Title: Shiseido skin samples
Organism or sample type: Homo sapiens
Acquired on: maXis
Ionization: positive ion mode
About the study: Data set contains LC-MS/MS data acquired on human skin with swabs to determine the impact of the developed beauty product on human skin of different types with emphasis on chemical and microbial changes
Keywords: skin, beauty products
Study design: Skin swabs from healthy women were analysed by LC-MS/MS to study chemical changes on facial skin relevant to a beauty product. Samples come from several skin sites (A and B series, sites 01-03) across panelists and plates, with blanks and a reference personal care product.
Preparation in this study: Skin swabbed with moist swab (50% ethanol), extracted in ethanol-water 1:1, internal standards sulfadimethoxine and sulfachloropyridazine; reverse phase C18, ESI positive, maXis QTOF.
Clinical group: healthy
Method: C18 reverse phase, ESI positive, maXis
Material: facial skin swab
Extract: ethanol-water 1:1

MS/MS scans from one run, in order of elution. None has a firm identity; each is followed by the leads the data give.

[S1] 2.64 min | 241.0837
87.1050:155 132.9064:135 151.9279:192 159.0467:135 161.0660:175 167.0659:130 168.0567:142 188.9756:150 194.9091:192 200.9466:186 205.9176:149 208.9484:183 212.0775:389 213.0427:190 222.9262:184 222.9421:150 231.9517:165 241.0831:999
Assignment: Ion formula probably C13H14NaO3+. Another ion of the same compound would help confirm this. Much of the strong signal is not assigned to this ion.

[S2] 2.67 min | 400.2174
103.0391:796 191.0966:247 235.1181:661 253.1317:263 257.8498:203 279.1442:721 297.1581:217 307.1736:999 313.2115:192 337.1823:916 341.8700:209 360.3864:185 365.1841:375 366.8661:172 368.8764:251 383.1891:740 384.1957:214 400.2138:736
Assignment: Neutral losses: NH3 to 383.1891. Candidate ion formulas, none certain: C16H34NO10+ (70% of fragment height). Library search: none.

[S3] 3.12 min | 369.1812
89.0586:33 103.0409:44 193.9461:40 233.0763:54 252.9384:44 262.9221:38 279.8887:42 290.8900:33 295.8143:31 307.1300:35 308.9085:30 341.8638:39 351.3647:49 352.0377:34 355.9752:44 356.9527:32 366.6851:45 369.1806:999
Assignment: Ion formula probably C21H25N2O4+.

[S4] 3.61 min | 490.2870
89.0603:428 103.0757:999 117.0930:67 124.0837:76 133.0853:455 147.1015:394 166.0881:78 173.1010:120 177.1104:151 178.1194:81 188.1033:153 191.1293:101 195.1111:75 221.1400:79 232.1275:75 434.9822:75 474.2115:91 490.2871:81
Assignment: Low-mass fragments fit 117.0930 C6H13O2+, 89.0603 C4H9O2+. Possible markers: 89.0603 (polyethylene glycol unit). No formula scored well. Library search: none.

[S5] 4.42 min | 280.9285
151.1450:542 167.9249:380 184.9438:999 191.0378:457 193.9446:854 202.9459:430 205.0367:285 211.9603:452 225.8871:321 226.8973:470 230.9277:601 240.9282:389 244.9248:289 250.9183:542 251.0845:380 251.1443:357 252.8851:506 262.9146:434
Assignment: Neutral losses: CH2O to 250.9183, 3 H2O to 226.8973. No formula scored well. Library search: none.

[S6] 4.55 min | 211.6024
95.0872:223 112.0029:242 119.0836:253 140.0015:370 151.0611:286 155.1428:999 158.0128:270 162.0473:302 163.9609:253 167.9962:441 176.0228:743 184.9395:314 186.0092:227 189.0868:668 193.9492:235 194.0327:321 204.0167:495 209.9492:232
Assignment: No formula scored well. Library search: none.

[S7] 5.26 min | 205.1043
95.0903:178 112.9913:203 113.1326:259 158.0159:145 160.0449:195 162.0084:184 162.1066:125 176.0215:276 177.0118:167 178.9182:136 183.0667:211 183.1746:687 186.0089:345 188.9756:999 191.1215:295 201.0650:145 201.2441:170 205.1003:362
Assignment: Neutral losses: C2H7N to 160.0449. No formula scored well. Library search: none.

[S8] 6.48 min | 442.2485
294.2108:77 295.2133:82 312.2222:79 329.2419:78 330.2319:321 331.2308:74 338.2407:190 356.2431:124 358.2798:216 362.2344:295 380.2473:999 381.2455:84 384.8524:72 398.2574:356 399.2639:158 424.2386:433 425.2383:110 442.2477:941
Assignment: Neutral losses: H2O to 424.2386, CO2 to 398.2574. No formula scored well. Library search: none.

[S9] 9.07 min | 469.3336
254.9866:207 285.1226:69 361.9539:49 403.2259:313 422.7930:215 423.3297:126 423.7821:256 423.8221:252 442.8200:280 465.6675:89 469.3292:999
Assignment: Ion formula probably C28H46NaO4+. Another ion of the same compound would help confirm this.
